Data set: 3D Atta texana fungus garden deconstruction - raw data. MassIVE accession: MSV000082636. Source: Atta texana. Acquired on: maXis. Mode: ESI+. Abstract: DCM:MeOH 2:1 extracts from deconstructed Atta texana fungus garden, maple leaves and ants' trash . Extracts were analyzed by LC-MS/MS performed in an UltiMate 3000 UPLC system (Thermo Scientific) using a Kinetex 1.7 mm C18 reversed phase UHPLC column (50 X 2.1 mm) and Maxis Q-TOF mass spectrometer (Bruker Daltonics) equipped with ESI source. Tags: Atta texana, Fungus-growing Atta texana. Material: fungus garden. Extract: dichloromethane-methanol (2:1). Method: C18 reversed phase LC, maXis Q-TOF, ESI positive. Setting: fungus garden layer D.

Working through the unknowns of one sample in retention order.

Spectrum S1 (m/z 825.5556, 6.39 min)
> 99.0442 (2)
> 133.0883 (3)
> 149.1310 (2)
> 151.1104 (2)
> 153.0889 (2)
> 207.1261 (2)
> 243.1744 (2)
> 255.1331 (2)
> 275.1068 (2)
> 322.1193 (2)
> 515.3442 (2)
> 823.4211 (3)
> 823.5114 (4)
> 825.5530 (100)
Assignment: Ion formula probably C40H82NaO15+. Another ion of the same compound would help confirm this.

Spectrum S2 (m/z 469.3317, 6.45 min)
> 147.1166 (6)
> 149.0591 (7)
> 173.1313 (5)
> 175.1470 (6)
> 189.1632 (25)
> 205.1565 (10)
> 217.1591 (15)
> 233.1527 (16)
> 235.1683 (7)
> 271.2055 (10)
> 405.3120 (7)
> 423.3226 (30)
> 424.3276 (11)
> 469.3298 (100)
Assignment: Ion formula C30H45O4+; adduct and structure open. Likely class: Prenol lipids.
Peaks:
469.3298: precursor
271.2055: C19H27O+
235.1683: C15H23O2+
233.1527: C15H21O2+
217.1591: C15H21O+
189.1632: C14H21+
175.1470: C13H19+
149.0591: C9H9O2+
147.1166: C11H15+

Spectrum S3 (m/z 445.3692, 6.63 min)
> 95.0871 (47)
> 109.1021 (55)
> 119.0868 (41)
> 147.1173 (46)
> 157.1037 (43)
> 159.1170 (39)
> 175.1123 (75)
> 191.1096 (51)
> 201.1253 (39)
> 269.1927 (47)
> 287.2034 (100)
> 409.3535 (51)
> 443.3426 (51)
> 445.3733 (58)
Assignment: By mass alone: 159.1170 C12H15+, 147.1173 C11H15+. No formula scored well. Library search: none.

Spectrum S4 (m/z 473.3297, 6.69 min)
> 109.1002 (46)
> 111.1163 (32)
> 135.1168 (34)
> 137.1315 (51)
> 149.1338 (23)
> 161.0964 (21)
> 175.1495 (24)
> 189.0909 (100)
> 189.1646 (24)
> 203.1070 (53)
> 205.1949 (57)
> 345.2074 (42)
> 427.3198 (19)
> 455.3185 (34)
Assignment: Mass differences fit H2O to 455.3185. By mass alone: 137.1315 C10H17+, 135.1168 C10H15+, 111.1163 C8H15+. No formula scored well. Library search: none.

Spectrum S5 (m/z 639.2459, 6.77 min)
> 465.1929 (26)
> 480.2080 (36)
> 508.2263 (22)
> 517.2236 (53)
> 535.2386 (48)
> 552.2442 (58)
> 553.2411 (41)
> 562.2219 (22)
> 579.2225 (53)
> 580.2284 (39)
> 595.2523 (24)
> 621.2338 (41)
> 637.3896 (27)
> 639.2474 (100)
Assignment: Ion formula probably C35H35N4O8+. A better scan would help confirm this.

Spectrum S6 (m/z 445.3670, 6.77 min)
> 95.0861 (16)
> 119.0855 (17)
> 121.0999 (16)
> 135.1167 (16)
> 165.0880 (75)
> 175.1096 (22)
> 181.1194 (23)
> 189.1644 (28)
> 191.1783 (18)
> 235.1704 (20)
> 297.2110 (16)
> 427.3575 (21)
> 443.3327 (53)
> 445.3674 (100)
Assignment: Ion formula probably C29H49O3+.

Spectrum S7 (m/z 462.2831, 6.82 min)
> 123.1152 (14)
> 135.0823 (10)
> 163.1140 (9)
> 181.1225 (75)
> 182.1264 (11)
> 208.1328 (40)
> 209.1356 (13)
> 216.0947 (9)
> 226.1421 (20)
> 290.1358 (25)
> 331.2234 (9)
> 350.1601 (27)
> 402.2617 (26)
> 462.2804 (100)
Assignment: Ion formula probably C24H41NNaO6+.
Peaks:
462.2804: precursor
402.2617: C22H37NNaO4+ (C2H4O2 lost)
331.2234: C19H32NaO3+
290.1358: C14H21NNaO4+
226.1421: C10H21NNaO3+
208.1328: C12H18NO2+
181.1225: C11H17O2+

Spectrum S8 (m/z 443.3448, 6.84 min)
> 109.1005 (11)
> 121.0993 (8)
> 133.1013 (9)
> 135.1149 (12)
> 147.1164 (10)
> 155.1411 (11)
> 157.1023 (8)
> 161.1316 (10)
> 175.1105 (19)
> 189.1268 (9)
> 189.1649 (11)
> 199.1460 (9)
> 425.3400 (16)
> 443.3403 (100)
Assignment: By mass alone: 161.1316 C12H17+, 147.1164 C11H15+, 109.1005 C8H13+. No formula scored well. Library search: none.

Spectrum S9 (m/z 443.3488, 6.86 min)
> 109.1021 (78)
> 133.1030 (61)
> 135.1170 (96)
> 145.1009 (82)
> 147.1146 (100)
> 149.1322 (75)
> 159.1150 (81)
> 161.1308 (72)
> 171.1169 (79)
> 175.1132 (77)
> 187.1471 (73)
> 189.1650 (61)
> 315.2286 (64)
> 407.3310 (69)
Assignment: Ion formula probably C29H47O3+. A better scan would help confirm this.

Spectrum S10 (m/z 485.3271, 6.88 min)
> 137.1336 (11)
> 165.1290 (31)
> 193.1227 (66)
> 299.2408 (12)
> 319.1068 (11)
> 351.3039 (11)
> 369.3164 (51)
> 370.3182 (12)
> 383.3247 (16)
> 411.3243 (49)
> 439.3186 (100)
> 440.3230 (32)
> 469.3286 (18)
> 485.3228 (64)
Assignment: Ion formula probably C30H45O5+. A better scan would help confirm this.
Peaks:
485.3228: precursor
439.3186: C29H43O3+ (CH2O2 lost)
411.3243: C28H43O2+ (C2H2O3 lost)
369.3164: C26H41O+
351.3039: C26H39+
193.1227: C12H17O2+

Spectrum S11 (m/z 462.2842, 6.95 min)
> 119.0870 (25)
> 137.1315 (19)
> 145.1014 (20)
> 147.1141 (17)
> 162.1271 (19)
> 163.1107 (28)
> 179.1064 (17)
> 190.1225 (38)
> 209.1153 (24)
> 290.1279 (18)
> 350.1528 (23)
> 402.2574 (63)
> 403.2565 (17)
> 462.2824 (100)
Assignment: Ion formula probably C26H40NO6+.

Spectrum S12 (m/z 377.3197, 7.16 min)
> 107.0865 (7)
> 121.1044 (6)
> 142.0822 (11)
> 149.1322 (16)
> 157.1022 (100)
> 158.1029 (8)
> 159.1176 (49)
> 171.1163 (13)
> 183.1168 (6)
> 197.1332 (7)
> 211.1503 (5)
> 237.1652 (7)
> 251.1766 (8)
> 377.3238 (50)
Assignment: By mass alone: 171.1163 C13H15+, 149.1322 C11H17+. No formula scored well. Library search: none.

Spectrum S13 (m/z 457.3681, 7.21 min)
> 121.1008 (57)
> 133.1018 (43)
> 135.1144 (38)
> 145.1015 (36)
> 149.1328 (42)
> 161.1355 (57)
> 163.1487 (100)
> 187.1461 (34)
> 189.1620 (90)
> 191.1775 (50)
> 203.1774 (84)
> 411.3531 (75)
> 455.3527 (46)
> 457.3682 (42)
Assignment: Ion formula C30H49O3+; adduct and structure open.

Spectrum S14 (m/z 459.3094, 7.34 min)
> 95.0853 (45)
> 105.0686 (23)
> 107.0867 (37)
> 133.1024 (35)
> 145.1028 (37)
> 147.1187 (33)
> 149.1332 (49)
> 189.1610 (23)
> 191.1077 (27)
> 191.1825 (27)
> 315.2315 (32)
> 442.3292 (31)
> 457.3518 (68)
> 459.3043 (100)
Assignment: By mass alone: 95.0853 C7H11+. No formula scored well. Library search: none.

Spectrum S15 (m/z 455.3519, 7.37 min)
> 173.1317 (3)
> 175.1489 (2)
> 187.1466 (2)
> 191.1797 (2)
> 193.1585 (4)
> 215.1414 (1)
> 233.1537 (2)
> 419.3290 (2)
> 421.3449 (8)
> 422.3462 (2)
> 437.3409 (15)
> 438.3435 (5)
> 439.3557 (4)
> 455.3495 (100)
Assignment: Ion C30H47O3+, likely [M+H]+ of C30H46O3; structure open.
Peaks:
455.3495: precursor
437.3409: C30H45O2+ (H2O lost)
419.3290: C30H43O+ (2 H2O lost)
233.1537: C15H21O2+
193.1585: C13H21O+
191.1797: C14H23+
175.1489: C13H19+
173.1317: C13H17+

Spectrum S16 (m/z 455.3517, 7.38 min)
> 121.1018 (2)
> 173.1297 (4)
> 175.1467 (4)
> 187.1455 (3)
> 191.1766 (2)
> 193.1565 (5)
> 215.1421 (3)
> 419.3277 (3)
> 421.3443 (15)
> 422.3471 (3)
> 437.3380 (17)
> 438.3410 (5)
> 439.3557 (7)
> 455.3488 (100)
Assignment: Ion formula C30H47O3+; adduct and structure open. A better scan would help confirm this.

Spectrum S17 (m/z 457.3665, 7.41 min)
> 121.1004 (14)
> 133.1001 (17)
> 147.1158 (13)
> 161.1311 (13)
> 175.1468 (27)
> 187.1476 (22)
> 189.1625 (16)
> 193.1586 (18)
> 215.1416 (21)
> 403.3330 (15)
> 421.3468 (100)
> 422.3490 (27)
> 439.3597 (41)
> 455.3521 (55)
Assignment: Ion formula C30H49O3+; adduct and structure open. A better scan would help confirm this.

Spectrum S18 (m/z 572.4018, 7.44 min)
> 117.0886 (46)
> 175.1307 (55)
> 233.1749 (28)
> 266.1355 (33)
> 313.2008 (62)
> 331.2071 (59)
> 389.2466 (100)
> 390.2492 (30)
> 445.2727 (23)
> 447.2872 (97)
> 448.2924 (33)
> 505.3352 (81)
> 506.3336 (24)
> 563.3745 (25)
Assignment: No formula scored well. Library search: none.

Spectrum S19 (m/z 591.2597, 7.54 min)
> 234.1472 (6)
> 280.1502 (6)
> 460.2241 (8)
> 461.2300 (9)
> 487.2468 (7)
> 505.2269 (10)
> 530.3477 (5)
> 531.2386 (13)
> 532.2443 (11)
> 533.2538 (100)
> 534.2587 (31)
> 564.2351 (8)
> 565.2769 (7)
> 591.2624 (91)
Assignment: Ion formula probably C35H35N4O5+. Another ion of the same compound would help confirm this.
Peaks:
591.2624: precursor
533.2538: C33H33N4O3+ (C2H2O2 lost)
532.2443: C33H32N4O3+•
531.2386: C33H31N4O3+ (C2H4O2 lost)

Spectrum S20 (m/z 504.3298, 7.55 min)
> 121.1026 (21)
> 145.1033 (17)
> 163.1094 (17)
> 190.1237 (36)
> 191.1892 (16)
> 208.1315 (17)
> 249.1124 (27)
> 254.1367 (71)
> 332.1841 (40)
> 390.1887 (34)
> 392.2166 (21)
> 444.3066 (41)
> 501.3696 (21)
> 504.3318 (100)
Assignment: Ion formula probably C27H47NNaO6+. A better scan would help confirm this.
Peaks:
504.3318: precursor
444.3066: C25H43NNaO4+ (C2H4O2 lost)
392.2166: C20H33NaO6+•
390.1887: C19H29NNaO6+
332.1841: C17H27NNaO4+
254.1367: C11H21NNaO4+
249.1124: C14H17O4+
208.1315: C10H19NNaO2+
163.1094: C9H16NaO+

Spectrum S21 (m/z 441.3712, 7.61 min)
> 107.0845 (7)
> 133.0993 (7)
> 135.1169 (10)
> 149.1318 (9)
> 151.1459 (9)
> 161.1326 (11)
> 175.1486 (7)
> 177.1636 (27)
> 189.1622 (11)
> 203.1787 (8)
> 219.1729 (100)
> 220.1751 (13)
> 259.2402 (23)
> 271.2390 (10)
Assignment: Ion formula C30H49O2+; adduct and structure open. A better scan would help confirm this.

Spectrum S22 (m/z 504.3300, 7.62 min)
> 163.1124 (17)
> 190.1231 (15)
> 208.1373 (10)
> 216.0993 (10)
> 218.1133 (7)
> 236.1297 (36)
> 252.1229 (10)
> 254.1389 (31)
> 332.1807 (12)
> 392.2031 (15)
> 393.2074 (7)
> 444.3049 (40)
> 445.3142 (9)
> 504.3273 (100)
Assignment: Ion formula probably C27H47NNaO6+.

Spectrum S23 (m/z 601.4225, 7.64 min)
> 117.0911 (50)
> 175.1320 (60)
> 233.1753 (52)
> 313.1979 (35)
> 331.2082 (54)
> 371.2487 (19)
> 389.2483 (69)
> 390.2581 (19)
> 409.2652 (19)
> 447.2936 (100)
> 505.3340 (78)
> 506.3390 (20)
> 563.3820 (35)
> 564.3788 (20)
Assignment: By mass alone: 117.0911 C6H13O2+. No formula scored well. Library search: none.

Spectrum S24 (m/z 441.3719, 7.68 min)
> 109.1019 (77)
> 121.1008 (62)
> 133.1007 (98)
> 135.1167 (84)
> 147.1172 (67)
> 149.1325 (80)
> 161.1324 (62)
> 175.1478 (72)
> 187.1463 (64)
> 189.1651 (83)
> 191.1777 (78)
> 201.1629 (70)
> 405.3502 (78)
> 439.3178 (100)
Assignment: Ion formula C30H49O2+; adduct and structure open. Likely class: Prenol lipids. A better scan would help confirm this.
Peaks:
405.3502: C30H45+ (2 H2O lost)
201.1629: C15H21+
175.1478: C13H19+
161.1324: C12H17+
149.1325: C11H17+
147.1172: C11H15+
135.1167: C10H15+
109.1019: C8H13+

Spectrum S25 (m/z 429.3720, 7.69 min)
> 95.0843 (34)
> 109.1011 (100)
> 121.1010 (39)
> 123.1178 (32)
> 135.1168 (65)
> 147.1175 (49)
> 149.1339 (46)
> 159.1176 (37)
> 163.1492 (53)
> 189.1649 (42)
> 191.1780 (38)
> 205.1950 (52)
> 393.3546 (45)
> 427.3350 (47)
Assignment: Ion formula C29H49O2+; adduct and structure open.

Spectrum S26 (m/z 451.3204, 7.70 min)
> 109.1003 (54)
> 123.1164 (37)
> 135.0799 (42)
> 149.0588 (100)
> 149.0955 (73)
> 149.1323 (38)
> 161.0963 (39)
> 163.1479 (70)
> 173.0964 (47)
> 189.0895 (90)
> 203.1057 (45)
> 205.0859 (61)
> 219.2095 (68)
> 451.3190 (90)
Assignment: Ion formula probably C30H43O3+.
Peaks:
451.3190: precursor
219.2095: C16H27+
205.0859: C12H13O3+
203.1057: C13H15O2+
173.0964: C12H13O+
163.1479: C12H19+
161.0963: C11H13O+
149.1323: C11H17+
149.0955: C10H13O+
149.0588: C9H9O2+
135.0799: C9H11O+
123.1164: C9H15+
109.1003: C8H13+

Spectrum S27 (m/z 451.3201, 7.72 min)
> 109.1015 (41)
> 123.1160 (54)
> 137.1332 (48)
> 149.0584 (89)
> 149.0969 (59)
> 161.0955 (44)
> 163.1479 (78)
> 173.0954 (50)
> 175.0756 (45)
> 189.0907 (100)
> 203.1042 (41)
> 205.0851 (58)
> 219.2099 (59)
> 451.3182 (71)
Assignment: Ion formula probably C30H43O3+.
Peaks:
451.3182: precursor
219.2099: C16H27+
205.0851: C12H13O3+
189.0907: C12H13O2+
175.0756: C11H11O2+
173.0954: C12H13O+
163.1479: C12H19+
161.0955: C11H13O+
149.0969: C10H13O+
137.1332: C10H17+
123.1160: C9H15+
109.1015: C8H13+

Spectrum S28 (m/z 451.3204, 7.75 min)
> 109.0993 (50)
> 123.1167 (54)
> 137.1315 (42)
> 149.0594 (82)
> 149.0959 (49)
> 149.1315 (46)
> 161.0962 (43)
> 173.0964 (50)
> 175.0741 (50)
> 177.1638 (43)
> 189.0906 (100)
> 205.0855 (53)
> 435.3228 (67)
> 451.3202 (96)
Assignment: Ion formula probably C30H43O3+.
Peaks:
451.3202: precursor
205.0855: C12H13O3+
189.0906: C12H13O2+
177.1638: C13H21+
173.0964: C12H13O+
161.0962: C11H13O+
149.1315: C11H17+
149.0959: C10H13O+
149.0594: C9H9O2+
137.1315: C10H17+
123.1167: C9H15+

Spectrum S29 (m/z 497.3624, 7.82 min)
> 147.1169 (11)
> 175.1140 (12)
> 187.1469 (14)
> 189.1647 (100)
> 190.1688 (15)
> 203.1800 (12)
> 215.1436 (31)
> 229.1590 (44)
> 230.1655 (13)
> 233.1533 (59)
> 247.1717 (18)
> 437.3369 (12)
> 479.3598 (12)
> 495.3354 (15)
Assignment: Ion formula C32H49O4+; adduct and structure open. A better scan would help confirm this.
